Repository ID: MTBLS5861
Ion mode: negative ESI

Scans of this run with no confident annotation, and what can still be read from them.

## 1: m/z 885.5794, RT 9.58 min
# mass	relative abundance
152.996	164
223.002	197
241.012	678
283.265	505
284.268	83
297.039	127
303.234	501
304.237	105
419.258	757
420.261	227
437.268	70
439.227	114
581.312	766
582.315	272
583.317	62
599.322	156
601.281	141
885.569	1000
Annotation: Formula: undetermined. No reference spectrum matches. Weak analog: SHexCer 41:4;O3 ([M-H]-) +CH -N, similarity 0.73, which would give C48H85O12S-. The spectrum may be mixed.

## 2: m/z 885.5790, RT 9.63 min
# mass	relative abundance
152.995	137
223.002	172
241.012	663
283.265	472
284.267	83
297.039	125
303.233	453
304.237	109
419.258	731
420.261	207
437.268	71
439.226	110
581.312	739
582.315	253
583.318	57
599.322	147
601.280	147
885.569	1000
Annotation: Formula: undetermined. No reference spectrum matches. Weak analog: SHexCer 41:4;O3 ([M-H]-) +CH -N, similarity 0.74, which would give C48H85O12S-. The spectrum may be mixed.

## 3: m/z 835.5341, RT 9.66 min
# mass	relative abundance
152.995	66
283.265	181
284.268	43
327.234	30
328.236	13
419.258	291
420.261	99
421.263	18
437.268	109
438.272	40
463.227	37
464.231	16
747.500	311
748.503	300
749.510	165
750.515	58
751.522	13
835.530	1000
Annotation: Probably PS 40:6, C46H78NO10P, as [M-H]-. The selected precursor is its M+1 isotope peak.

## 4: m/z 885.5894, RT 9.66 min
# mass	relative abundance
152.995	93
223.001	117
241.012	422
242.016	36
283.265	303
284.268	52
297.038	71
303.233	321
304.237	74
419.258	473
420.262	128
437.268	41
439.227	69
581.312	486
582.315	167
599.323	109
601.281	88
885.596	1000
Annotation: Ion formula probably C48H86O12P-. The spectrum may be mixed.
Annotated peaks: m/z 885.596 C48H86O12P- precursor; m/z 601.281 C29H46O11P-; m/z 599.323 C27H52O12P-; m/z 581.312 C27H50O11P-; m/z 303.233 C20H31O2-; m/z 283.265 C18H35O2-; m/z 223.001 C6H8O7P-; m/z 152.995 C3H6O5P-

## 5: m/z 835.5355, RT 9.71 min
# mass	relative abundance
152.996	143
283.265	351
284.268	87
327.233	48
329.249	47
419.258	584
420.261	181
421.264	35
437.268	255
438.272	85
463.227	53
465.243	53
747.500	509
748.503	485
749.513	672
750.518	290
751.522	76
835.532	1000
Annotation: Probably PS 40:6, C46H78NO10P, as [M-H]-. The selected precursor is its M+1 isotope peak.

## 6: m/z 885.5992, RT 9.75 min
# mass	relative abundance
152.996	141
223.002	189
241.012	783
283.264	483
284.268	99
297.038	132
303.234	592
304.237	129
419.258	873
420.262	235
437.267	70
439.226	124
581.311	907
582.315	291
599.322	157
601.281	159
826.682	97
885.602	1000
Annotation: Ion formula probably C48H86O12P-. The spectrum may be mixed.
Annotated peaks: m/z 601.281 C29H46O11P-; m/z 599.322 C27H52O12P-; m/z 581.311 C27H50O11P-; m/z 303.234 C20H31O2-; m/z 283.264 C18H35O2-; m/z 152.996 C3H6O5P-

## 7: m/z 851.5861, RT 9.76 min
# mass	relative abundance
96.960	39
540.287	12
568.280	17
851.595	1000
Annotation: Tentatively the lipid SHexCer 38:1;O3 (C44H85NO12S, [M-H]-). The selected precursor is its M+1 isotope peak. The spectrum may be mixed.

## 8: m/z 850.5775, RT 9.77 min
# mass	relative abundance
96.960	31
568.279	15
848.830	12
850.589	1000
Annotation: Probably SHexCer 38:1;O3, C44H85NO12S, as [M-H]-. The spectrum may be mixed.
Annotated peaks: m/z 568.279 C25H46NO11S-; m/z 96.960 HO4S-

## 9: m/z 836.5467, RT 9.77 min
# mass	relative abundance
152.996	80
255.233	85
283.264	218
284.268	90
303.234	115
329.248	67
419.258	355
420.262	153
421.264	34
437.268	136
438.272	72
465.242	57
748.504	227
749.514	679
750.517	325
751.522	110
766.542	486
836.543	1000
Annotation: Ion formula probably C46H77NO10P-. The selected precursor is its M+2 isotope peak.

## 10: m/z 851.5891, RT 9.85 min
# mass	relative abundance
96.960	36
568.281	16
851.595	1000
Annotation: Tentatively the lipid SHexCer 38:1;O3 (C44H85NO12S, [M-H]-). The selected precursor is its M+1 isotope peak. The spectrum may be mixed.

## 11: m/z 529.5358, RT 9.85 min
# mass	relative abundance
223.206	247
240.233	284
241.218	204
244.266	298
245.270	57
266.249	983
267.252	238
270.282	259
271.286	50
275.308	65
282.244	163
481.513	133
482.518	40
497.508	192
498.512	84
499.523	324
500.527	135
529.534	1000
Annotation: Precursor loses CH2O to 499.523, CH4O to 497.508. Tentative formulas, best first: C32H69N2O3- 0.73. If C32H69N2O3-: peaks explained: 499.523 C31H67N2O2-, 497.508 C31H65N2O2-, 481.513 C31H65N2O-, 282.244 C17H32NO2-, 270.282 C17H36NO-, 266.249 C17H32NO-, 244.266 C15H34NO-, 241.218 C15H29O2-, 240.233 C15H30NO-, 223.206 C15H27O-. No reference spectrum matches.

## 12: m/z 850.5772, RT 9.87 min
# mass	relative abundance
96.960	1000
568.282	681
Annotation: Probably SHexCer 38:1;O3, C44H85NO12S, as [M-H]-. A better scan would help confirm this. The spectrum may be mixed.
Annotated peaks: m/z 568.282 C25H46NO11S-; m/z 96.960 HO4S-

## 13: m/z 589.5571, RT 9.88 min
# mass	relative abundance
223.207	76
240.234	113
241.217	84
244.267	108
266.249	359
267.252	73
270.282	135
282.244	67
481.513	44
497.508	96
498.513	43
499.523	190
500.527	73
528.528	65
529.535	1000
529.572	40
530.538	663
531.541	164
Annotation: Reads as inorganic or metal-containing ion.

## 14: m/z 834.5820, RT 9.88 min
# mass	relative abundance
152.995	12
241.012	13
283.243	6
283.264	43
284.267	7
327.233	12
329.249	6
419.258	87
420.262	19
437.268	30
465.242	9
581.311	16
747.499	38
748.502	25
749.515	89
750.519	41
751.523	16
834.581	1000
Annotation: Formula: undetermined. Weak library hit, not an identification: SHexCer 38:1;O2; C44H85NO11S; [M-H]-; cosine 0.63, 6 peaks.

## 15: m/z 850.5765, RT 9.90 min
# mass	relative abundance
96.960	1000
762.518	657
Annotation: Probably SHexCer 38:1;O3, C44H85NO12S, as [M-H]-. A better scan would help confirm this. The spectrum may be mixed.
Annotated peaks: m/z 762.518 C40H76NO10S- (C4H8O2 lost); m/z 96.960 HO4S-

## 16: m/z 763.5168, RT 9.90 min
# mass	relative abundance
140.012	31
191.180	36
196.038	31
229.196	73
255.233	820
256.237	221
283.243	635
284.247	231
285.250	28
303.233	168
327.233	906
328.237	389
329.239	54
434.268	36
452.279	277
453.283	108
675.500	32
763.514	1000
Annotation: Probably PE 38:6, C43H74NO8P, as [M-H]-. The selected precursor is its M+1 isotope peak. The spectrum may be mixed.

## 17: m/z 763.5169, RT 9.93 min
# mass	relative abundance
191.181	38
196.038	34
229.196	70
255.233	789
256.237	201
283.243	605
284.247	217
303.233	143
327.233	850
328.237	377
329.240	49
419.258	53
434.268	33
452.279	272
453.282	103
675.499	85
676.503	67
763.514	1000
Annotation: Probably PE 38:6, C43H74NO8P, as [M-H]-. The selected precursor is its M+1 isotope peak. The spectrum may be mixed.

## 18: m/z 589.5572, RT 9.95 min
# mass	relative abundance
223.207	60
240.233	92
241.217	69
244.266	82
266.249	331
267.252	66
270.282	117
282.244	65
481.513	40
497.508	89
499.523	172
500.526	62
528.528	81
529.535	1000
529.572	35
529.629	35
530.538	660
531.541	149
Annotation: Reads as inorganic or metal-containing ion.

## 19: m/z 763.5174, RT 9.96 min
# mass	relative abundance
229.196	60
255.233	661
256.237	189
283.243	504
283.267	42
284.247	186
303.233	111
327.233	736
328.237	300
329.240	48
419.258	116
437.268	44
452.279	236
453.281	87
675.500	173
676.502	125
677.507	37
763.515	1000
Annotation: Probably PE 38:6, C43H74NO8P, as [M-H]-. The selected precursor is its M+1 isotope peak.

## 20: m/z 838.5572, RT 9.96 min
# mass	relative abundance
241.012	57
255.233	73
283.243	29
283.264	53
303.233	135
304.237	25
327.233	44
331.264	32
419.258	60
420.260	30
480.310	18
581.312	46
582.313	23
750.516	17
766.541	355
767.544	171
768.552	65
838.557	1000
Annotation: C46H81NO10P-; most likely C46H82NO10P as [M-H]-. No structure assigned. Class: Glycerophospholipids. A better scan would help confirm this.
Annotated peaks: m/z 838.557 C46H81NO10P- precursor; m/z 768.552 C43H79NO8P- (C3H2O2 lost); m/z 480.310 C23H47NO7P-; m/z 331.264 C22H35O2-; m/z 303.233 C20H31O2-; m/z 283.264 C18H35O2-; m/z 283.243 C21H31-; m/z 255.233 C16H31O2-; m/z 241.012 C6H10O8P-

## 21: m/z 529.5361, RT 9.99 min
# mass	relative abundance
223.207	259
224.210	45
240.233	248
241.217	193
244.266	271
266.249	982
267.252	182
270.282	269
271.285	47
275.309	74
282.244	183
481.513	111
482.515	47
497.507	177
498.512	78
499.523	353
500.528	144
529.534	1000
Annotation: Precursor loses CH2O to 499.523, CH4O to 497.507. Tentative formulas, best first: C32H69N2O3- 0.33. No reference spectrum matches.

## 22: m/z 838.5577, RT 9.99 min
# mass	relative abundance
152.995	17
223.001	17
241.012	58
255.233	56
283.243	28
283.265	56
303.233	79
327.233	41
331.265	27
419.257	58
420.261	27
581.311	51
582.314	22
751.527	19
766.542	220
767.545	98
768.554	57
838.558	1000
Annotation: Ion formula probably C46H81NO10P-. Class: Glycerophospholipids. A better scan would help confirm this.
Annotated peaks: m/z 838.558 C46H81NO10P- precursor; m/z 768.554 C43H79NO8P- (C3H2O2 lost); m/z 751.527 C43H76O8P- (C3H5NO2 lost); m/z 331.265 C22H35O2-; m/z 303.233 C20H31O2-; m/z 283.265 C18H35O2-; m/z 283.243 C21H31-; m/z 255.233 C16H31O2-; m/z 223.001 C6H8O7P-; m/z 152.995 C3H6O5P-

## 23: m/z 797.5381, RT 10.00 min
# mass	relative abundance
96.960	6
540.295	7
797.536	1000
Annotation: Ion formula probably C44H78O10P-. A better scan would help confirm this.

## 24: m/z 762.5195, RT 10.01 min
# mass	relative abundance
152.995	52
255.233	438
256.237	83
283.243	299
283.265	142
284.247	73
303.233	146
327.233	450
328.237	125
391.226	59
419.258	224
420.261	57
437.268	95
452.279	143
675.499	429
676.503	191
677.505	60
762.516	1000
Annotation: Probably PE 38:6, C43H74NO8P, as [M-H]-. A better scan would help confirm this.
Annotated peaks: m/z 762.516 C43H73NO8P- precursor; m/z 303.233 C20H31O2-; m/z 283.265 C18H35O2-; m/z 283.243 C21H31-; m/z 255.233 C16H31O2-; m/z 152.995 C3H6O5P-

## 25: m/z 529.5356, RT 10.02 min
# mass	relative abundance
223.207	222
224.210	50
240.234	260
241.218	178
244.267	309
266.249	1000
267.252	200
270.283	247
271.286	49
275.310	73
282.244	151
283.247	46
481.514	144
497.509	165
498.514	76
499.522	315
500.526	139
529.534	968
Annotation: Precursor loses CH2O to 499.522, CH4O to 497.509. Tentative formulas, best first: C32H69N2O3- 0.75. If C32H69N2O3-: main product ions: 499.522 C31H67N2O2-, 497.509 C31H65N2O2-, 481.514 C31H65N2O-, 282.244 C17H32NO2-, 270.283 C17H36NO-, 266.249 C17H32NO-, 244.267 C15H34NO-, 241.218 C15H29O2-, 240.234 C15H30NO-, 223.207 C15H27O-. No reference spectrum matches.
